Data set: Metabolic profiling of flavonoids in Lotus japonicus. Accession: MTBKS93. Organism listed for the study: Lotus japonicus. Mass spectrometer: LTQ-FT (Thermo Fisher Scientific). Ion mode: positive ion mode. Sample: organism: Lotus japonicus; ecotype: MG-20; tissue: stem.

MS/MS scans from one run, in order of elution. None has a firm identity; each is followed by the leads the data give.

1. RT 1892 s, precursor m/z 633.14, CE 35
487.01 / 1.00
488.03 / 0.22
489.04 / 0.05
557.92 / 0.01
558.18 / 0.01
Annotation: Best ion formula, uncertain: C27H30NaO16+. This ion alone may not settle the call.

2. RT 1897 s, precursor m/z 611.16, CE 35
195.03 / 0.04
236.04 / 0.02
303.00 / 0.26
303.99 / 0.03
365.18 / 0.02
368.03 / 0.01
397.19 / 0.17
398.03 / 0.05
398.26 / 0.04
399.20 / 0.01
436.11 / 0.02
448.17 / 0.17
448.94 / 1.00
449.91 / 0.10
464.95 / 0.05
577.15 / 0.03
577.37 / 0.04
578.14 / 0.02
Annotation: Composition C27H31O16+; not identified further. A better scan would help confirm this.

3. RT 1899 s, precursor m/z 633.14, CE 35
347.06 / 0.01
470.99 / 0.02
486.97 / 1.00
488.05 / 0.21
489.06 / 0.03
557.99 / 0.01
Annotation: Composition C27H30NaO16+; not identified further. This ion alone may not settle the call.

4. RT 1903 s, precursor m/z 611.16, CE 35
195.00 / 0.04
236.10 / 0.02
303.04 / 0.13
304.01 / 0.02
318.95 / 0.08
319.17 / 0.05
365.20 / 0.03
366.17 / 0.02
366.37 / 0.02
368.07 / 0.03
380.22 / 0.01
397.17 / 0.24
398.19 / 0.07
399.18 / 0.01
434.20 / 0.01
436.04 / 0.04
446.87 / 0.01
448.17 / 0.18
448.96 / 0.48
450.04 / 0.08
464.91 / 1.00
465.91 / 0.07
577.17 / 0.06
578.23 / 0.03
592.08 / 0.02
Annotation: Best ion formula, uncertain: C27H31O16+. A better scan would help confirm this.

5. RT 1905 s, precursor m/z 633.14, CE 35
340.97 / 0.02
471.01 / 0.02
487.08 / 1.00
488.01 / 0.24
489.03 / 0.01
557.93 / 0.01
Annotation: Tentatively 3-Glu-7-Rha Quercetin (NMR), CC1OC(Oc2cc(O)c3c(=O)c(OC4OC(CO)C(O)C(O)C4O)c(-c4ccc(O)c(O)c4)oc3c2)C(O)C(O)C1O or a related isomer (C27H30O16, [M+Na]+). This ion alone may not settle the call.

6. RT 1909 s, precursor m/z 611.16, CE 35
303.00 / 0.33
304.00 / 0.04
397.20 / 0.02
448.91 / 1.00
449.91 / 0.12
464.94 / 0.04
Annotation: Best ion formula, uncertain: C27H31O16+. A better scan would help confirm this.

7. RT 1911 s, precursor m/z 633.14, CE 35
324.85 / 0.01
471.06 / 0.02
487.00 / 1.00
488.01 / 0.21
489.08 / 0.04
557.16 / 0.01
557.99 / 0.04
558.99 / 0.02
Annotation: Best ion formula, uncertain: C27H30NaO16+. This ion alone may not settle the call.

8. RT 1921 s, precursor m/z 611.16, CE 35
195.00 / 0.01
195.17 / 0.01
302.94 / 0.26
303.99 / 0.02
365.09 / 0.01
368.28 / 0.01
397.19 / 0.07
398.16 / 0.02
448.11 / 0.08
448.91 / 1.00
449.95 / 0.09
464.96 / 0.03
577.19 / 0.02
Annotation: Best ion formula, uncertain: C27H31O16+. A better scan would help confirm this.

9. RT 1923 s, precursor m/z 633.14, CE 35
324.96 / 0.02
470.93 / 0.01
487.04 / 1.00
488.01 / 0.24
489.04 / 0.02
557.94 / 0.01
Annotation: Best ion formula, uncertain: C27H30NaO16+. This ion alone may not settle the call.

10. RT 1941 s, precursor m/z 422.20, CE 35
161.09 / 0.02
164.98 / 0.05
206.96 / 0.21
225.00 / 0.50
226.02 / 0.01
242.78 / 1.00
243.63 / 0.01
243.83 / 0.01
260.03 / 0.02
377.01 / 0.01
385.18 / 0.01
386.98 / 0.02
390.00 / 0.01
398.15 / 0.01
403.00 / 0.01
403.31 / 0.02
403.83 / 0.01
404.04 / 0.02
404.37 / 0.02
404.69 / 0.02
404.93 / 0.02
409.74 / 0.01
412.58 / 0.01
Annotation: Best ion formula, uncertain: C18H32NO10+. The call may need more than this one scan.

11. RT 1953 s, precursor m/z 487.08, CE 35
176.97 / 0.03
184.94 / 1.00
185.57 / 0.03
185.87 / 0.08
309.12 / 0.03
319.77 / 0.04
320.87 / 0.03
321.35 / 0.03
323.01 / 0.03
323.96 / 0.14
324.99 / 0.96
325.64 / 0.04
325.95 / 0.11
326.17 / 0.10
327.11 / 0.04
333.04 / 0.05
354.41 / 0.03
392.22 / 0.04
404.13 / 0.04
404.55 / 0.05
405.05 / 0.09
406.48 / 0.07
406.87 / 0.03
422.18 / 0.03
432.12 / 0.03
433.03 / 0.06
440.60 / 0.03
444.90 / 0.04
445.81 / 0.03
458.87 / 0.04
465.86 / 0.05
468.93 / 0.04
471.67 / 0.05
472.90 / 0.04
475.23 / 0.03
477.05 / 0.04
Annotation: Best ion formula, uncertain: C21H20NaO12+. This ion alone may not settle the call.

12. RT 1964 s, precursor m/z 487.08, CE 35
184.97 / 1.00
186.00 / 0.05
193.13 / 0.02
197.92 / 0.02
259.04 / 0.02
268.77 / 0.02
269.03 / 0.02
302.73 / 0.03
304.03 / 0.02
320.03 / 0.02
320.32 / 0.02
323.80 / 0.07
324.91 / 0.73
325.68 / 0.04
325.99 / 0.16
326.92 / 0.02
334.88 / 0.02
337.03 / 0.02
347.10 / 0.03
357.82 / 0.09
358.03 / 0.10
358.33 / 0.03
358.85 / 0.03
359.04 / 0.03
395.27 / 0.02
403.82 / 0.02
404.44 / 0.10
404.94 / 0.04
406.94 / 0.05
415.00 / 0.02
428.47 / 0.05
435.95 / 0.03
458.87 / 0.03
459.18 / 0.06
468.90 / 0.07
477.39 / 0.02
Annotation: Best ion formula, uncertain: C21H20NaO12+. This ion alone may not settle the call.

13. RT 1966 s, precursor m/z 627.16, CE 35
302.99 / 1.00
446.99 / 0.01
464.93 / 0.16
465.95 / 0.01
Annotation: Composition C27H31O17+; not identified further. A better scan would help confirm this.

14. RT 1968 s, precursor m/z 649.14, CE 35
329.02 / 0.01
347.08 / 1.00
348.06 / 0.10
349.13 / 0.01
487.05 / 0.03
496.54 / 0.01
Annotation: Composition C27H30NaO17+; not identified further. This ion alone may not settle the call.

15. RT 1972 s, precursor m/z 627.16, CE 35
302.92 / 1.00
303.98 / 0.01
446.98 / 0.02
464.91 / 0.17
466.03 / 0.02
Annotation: Composition C27H31O17+; not identified further. A better scan would help confirm this.

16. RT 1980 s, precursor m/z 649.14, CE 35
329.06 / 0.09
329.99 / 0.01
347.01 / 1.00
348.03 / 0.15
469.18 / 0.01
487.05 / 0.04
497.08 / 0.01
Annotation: Composition C27H30NaO17+; not identified further. This ion alone may not settle the call.
